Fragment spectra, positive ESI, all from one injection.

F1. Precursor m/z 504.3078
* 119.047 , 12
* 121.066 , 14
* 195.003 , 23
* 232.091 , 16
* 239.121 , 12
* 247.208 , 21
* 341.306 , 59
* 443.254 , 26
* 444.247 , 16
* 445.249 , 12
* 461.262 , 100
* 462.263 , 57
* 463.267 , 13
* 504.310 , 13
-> A weak lead: LPE 18:0, C23H48NO7P, [M+Na]+. Confidence 0.58. Retention 441 s.
Peak formulas, by exact mass: 504.310 precursor; 461.262 C21H43NaO7P+; 444.247 C20H40NNaO6P+; 443.254 C21H41NaO6P+; 341.306 C21H41O3+; 195.003 C3H9NaO6P+

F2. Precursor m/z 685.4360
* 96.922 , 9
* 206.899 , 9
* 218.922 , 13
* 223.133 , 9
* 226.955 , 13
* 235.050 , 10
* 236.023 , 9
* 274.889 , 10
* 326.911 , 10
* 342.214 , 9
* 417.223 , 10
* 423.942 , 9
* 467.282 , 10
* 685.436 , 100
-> Tentative composition C42H63NaO4P+. This ion alone may not settle the call. Retention 741 s.

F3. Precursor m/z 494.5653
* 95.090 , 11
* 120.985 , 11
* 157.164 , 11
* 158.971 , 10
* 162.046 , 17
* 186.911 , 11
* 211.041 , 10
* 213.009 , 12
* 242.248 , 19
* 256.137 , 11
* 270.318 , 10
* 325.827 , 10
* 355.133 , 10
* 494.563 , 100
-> Tentative composition C34H72N+. Retention 724 s.

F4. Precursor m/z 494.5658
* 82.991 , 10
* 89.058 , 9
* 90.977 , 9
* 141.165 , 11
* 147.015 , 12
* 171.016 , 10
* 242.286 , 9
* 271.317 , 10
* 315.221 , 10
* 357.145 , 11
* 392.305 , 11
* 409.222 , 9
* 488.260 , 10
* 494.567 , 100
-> Tentative composition C34H72N+. Retention 717 s.

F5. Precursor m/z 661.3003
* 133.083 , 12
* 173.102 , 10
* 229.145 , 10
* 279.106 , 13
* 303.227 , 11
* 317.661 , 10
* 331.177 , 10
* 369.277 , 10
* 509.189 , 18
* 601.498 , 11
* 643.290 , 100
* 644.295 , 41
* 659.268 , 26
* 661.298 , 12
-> Mass differences fit H2O to 643.290. Low-mass fragments fit 173.102 C6H13N4O2+. No confident formula. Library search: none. Retention 581 s.

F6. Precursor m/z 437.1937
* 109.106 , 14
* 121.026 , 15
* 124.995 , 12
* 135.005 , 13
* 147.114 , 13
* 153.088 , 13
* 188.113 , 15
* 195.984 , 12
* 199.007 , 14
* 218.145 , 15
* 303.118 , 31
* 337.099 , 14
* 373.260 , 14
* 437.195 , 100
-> Tentative composition C24H30NaO6+. This scan alone may not settle the call. Retention 395 s.

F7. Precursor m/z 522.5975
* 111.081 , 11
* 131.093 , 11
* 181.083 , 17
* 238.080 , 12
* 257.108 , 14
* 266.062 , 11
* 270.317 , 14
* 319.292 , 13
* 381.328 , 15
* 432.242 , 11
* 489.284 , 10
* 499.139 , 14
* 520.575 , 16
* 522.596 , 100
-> Tentative composition C36H76N+. Some main peaks are unassigned, so the spectrum may be mixed. Retention 567 s.

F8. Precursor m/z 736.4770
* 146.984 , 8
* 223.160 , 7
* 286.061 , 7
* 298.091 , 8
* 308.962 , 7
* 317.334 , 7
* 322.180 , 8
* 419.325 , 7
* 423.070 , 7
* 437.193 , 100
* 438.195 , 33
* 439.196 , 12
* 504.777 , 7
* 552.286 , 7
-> Tentative composition C44H66NO8+. Confidence 0.58. Retention 385 s.
Peak formulas, by exact mass: 437.193 C26H29O6+; 322.180 C21H24NO2+; 298.091 C13H16NO7+

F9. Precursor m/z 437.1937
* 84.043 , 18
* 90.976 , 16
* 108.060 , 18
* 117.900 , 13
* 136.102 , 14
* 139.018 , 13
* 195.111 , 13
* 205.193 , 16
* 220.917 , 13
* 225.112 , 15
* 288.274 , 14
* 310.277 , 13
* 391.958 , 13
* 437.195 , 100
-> Tentative composition C24H30NaO6+. This scan alone may not settle the call. Some main peaks are unassigned, so the spectrum may be mixed. Retention 355 s.

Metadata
Organism or sample type: Homo sapiens
Instrument: maXis
Material: sputum
Method: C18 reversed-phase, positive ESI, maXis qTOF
Dataset: Cross Sectional CF Sputum Samples
